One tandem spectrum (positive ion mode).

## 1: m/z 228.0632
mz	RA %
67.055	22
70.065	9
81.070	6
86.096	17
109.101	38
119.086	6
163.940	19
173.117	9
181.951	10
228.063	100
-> Probably not a sample metabolite as such: iron adduct ion, FeC4H18N3O4+. A better scan would help confirm this. Estimated probability 0.75. RT = 2.7 min

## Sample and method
Species: Mus musculus
Instrument: Q Exactive
Study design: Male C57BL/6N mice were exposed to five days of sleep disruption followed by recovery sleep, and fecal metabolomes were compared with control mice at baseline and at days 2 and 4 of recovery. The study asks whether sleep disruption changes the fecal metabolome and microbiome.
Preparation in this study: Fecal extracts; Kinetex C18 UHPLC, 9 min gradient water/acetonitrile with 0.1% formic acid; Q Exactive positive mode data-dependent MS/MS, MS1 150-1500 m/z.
Material: feces
Method: C18 UHPLC, Q Exactive, positive mode
Strain: C57BL/6N
Data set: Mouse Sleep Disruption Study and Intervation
Keywords: Sleep Disruption
Repository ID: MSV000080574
